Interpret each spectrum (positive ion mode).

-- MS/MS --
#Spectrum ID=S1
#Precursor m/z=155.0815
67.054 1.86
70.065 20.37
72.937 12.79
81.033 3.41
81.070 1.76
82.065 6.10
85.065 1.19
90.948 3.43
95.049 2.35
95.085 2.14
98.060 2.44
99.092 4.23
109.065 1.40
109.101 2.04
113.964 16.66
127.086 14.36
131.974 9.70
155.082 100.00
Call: [M+H]+ of C7H10N2O2; probably Cyclo-prolylglycine, O=C1NCC(=O)N2CCCC12 or a near isomer. Eluted at 2.6 min.
Structure candidates for C7H10N2O2 [M+H]+, most likely first: Cyclo-prolylglycine, O=C1NCC(=O)N2CCCC12: 0.75 | none of these: 0.25
Peaks: 67.054 C5H7+ loss of C2H4N2O2 | 70.065 C4H8N+ loss of C3H3NO2 | 81.033 C5H5O+ loss of C2H6N2O | 81.070 C6H9+ loss of CH2N2O2 | 82.065 C5H8N+ loss of C2H3NO2 | 85.065 C5H9O+ loss of C2H2N2O | 95.049 C6H7O+ loss of CH4N2O | 98.060 C5H8NO+ loss of C2H3NO | 99.092 C5H11N2+ loss of C2O2 | 127.086 C6H11N2O+ loss of CO | 155.082 C7H11N2O2+ (precursor)

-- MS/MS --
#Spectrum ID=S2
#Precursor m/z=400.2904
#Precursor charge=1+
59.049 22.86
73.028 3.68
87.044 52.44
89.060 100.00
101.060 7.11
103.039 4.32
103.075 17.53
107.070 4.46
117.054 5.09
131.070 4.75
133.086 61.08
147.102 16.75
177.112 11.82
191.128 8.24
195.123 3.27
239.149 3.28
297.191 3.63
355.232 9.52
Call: Best ion formula, uncertain: C18H42NO8+. Eluted at 2.7 min.
Peaks: 59.049 C3H7O+ | 87.044 C4H7O2+ | 89.060 C4H9O2+ | 101.060 C5H9O2+ | 103.039 C4H7O3+ | 103.075 C5H11O2+ | 107.070 C4H11O3+ | 117.054 C5H9O3+ | 131.070 C6H11O3+ | 133.086 C6H13O3+ | 147.102 C7H15O3+ | 177.112 C8H17O4+ | 191.128 C9H19O4+ | 355.232 C16H35O8+ loss of C2H7N

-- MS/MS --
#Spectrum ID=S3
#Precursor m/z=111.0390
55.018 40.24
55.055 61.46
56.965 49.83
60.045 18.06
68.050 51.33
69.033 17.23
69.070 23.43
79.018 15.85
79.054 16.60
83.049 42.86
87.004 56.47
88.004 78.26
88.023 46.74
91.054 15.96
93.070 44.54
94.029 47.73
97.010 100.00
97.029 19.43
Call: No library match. No formula scored well. By mass alone: 60.045 C2H6NO+. Eluted at 2.7 min.

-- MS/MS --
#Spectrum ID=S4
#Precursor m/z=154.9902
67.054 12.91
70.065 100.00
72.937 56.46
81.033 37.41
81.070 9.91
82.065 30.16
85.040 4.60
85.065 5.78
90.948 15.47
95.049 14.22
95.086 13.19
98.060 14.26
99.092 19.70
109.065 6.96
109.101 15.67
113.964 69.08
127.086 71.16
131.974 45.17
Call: Likely iron adduct ion: FeC4H7N2O+. Eluted at 2.7 min.

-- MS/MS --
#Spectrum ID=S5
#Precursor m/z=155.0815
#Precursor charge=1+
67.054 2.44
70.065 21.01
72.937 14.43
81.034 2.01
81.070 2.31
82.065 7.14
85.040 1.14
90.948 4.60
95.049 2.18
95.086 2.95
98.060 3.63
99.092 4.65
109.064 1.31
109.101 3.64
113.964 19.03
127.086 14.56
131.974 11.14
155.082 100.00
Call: [M+H]+ of C7H10N2O2; probably Cyclo-prolylglycine, O=C1NCC(=O)N2CCCC12 or a near isomer. Eluted at 2.7 min.
Structure candidates for C7H10N2O2 [M+H]+, most likely first: Cyclo-prolylglycine, O=C1NCC(=O)N2CCCC12: 0.74 | none of these: 0.26
Peaks: 67.054 C5H7+ loss of C2H4N2O2 | 70.065 C4H8N+ loss of C3H3NO2 | 81.034 C5H5O+ loss of C2H6N2O | 81.070 C6H9+ loss of CH2N2O2 | 82.065 C5H8N+ loss of C2H3NO2 | 85.040 C3H5N2O+ loss of C4H6O | 95.049 C6H7O+ loss of CH4N2O | 98.060 C5H8NO+ loss of C2H3NO | 99.092 C5H11N2+ loss of C2O2 | 127.086 C6H11N2O+ loss of CO | 155.082 C7H11N2O2+ (precursor)

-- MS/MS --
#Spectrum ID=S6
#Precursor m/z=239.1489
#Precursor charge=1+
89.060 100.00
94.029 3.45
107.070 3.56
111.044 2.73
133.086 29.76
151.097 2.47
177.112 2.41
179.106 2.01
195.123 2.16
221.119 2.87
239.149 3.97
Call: [M+H]+ of C10H22O6, probably pentaethylene glycol, OCCOCCOCCOCCOCCO. Eluted at 2.7 min.
Structure candidates for C10H22O6 [M+H]+, most likely first: pentaethylene glycol, OCCOCCOCCOCCOCCO: 0.88 | none of these: 0.12
Peaks: 89.060 C4H9O2+ from *CCOCCO | 133.086 C6H13O3+ from *CCOCCOCCO | 239.149 C10H23O6+ (precursor)

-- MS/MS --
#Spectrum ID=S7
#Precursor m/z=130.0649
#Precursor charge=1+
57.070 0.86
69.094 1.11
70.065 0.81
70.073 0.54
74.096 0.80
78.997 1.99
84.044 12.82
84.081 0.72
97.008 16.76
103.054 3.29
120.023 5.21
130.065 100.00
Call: Composition C9H8N+; not identified further. Eluted at 2.8 min.

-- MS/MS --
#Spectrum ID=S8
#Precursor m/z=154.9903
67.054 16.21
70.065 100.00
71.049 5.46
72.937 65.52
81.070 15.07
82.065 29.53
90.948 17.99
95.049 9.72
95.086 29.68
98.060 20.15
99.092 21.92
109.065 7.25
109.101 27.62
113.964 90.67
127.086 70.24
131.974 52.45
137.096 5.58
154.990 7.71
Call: Likely iron adduct ion: FeC4H7N2O+. Eluted at 2.8 min.

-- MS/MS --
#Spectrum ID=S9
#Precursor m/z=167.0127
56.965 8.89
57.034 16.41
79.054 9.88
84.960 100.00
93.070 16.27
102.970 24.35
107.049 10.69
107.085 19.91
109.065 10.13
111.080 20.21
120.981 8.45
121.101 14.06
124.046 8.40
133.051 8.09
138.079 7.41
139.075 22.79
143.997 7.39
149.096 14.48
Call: Reads as inorganic or metal-containing ion. This scan alone may not settle the call. Eluted at 2.8 min.

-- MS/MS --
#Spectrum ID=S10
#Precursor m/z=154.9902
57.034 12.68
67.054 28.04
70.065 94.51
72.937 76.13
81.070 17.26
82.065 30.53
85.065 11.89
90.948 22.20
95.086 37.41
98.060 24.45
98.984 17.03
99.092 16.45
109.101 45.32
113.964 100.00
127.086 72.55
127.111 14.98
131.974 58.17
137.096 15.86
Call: Likely iron adduct ion: FeC4H7N2O+. Eluted at 2.9 min.

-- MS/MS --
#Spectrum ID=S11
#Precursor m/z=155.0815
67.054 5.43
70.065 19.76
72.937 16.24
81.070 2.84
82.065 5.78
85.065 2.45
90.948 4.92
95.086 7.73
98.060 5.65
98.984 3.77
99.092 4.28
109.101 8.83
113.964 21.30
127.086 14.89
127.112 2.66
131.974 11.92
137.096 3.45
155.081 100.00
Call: Composition C7H11N2O2+; not identified further. Eluted at 2.9 min.

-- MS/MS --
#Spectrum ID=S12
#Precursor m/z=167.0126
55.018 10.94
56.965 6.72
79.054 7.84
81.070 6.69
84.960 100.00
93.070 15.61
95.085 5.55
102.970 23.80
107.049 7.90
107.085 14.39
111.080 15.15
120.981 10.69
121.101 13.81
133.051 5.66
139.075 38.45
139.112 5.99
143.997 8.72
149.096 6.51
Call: Reads as inorganic or metal-containing ion. This scan alone may not settle the call. Eluted at 2.9 min.

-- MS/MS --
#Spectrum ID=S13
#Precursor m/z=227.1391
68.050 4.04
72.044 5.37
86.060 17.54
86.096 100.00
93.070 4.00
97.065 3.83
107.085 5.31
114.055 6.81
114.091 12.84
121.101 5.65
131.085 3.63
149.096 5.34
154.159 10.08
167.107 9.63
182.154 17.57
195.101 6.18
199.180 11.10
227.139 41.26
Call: Likely formula C11H18N2O3 ([M+H]+, ion C11H19N2O3+). Likely class: Carboxylic acids and derivatives. Eluted at 2.9 min.
Structure candidates for C11H18N2O3 [M+H]+, most likely first: cyclo(L-Leu-L-4-Hyp), CC(C)CC1NC(=O)C2CC(O)CN2C1=O: 0.15 | CC(C)CC1NC(=O)C2C(O)CCN2C1=O: 0.11 | CCC(C)C1NC(=O)C2CC(O)CN2C1=O: 0.06 | CCC(C)C1NC(=O)C2C(O)CCN2C1=O: 0.04 | CC(C)CC1N=C(O)C2CCC(O)N2C1=O: 0.03 | none of these: 0.61
Peaks: 68.050 C4H6N+ | 72.044 C3H6NO+ | 86.060 C4H8NO+ | 86.096 C5H12N+ | 93.070 C7H9+ | 107.085 C8H11+ | 114.055 C5H8NO2+ | 114.091 C6H12NO+ | 149.096 C10H13O+ loss of CH6N2O2 | 167.107 C10H15O2+ loss of CH4N2O | 227.139 C11H19N2O3+ (precursor)

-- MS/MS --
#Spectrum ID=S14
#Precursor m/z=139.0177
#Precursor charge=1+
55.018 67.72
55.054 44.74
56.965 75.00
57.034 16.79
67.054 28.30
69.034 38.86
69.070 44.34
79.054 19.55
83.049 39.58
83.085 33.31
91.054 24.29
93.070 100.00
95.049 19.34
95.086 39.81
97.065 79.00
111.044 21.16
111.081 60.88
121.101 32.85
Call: Likely calcium adduct ion: CaC4H7N2O+. This scan alone may not settle the call. Eluted at 2.9 min.

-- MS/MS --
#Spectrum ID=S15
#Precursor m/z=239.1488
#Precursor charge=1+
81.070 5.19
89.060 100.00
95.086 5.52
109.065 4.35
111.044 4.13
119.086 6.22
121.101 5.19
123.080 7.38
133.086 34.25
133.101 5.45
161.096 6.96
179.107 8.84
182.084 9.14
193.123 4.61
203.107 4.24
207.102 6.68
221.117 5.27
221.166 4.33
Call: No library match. Ranked ion formulas (unconfirmed): C10H23O6+ 0.29. By mass alone: 133.086 C6H13O3+, 89.060 C4H9O2+. Often a marker: 133.086 (polyethylene glycol unit), 89.060 (polyethylene glycol unit); isomers are possible. Eluted at 3.0 min.

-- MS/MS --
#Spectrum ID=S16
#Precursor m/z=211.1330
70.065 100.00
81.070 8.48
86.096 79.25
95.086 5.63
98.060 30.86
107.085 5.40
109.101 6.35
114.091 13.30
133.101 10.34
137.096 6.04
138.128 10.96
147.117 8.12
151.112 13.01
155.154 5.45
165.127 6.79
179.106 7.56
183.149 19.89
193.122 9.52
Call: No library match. No formula scored well. Neutral losses: C2H4O2 to 151.112. By mass alone: 151.112 C10H15O+, 147.117 C11H15+, 138.128 C9H16N+, 133.101 C10H13+, 109.101 C8H13+, 107.085 C8H11+, 95.086 C7H11+, 86.096 C5H12N+, 81.070 C6H9+. Often a marker: 86.096 (leucine or isoleucine immonium); isomers are possible. Eluted at 3.0 min.

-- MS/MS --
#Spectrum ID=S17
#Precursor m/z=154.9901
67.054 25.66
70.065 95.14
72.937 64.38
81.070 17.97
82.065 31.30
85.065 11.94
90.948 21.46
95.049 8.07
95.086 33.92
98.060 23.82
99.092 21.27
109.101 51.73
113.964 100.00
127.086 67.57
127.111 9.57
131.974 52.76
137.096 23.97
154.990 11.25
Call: Likely iron adduct ion: FeC4H7N2O+. Eluted at 3.0 min.

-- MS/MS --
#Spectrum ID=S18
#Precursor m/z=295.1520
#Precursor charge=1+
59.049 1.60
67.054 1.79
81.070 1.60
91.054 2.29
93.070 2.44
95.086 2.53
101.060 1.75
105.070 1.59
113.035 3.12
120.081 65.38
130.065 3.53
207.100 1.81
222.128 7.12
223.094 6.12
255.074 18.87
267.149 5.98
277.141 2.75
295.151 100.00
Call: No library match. No formula scored well. By mass alone: 130.065 C9H8N+, 120.081 C8H10N+. Often a marker: 120.081 (phenylalanine immonium); isomers are possible. Eluted at 3.0 min.

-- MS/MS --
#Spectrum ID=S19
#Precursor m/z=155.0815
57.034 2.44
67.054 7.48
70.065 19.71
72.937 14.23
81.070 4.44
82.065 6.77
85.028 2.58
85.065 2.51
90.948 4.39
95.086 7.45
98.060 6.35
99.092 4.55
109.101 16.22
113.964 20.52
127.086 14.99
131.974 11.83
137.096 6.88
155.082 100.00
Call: Composition C7H11N2O2+; not identified further. Eluted at 3.0 min.

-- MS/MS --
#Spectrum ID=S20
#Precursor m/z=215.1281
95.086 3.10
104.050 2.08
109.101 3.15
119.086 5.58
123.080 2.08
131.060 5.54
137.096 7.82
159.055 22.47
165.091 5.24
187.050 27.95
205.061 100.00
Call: Composition C11H19O4+; not identified further. This scan alone may not settle the call. Much of the strong signal is not assigned to this ion. Eluted at 3.0 min.

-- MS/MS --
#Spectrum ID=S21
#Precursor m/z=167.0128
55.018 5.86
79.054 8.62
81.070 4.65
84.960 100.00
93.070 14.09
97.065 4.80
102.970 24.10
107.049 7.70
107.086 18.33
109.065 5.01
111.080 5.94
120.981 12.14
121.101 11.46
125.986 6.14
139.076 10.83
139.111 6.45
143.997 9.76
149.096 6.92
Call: Likely calcium adduct ion: CaC5H7N2O2+. Eluted at 3.0 min.

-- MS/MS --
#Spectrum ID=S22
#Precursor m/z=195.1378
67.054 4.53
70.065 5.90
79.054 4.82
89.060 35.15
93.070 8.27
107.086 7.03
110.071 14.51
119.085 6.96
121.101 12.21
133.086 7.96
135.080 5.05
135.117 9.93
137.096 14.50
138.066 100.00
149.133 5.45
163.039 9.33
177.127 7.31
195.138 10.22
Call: Likely formula C12H18O2 ([M+H]+, ion C12H19O2+). Eluted at 3.0 min.

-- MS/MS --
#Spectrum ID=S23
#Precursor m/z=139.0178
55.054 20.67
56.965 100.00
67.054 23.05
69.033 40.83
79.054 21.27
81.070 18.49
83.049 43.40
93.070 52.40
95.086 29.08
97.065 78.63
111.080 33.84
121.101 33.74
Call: Likely calcium adduct ion: CaC4H7N2O+. This scan alone may not settle the call. Eluted at 3.0 min.

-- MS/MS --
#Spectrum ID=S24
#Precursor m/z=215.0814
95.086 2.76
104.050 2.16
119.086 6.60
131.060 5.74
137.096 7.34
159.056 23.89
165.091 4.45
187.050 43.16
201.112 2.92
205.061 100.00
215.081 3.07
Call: nalidixic acid, CCn1cc(C(=O)O)c(=O)c2ccc(C)nc21; C12H12N2O3, [M+H-H2O]+. No standard was run. Much of the strong signal is not assigned to this ion. Eluted at 3.1 min.

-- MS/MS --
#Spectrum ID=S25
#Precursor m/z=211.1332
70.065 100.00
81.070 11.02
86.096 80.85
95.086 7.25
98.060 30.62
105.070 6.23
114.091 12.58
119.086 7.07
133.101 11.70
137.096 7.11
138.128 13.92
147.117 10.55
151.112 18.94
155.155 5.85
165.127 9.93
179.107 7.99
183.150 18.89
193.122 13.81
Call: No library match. No formula scored well. Neutral losses: H2O to 193.122, C2H4O2 to 151.112, CH2O2 + H2O to 147.117. By mass alone: 165.127 C11H17O+, 151.112 C10H15O+, 147.117 C11H15+, 138.128 C9H16N+, 137.096 C9H13O+, 133.101 C10H13+, 119.086 C9H11+, 105.070 C8H9+, 95.086 C7H11+, 86.096 C5H12N+, 81.070 C6H9+. Often a marker: 86.096 (leucine or isoleucine immonium); isomers are possible. Eluted at 3.1 min.

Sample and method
Source given for the study: community of bacterial strains
Instrument: Q Exactive Plus
Extract: ethyl acetate
Medium: marine broth
Setting: sponge inner cup
Material: bacterial culture ethyl acetate extract
Method: Q Exactive Plus, C18, positive mode
Project: 18 Bacterial Strains Cliona Patera 03092020
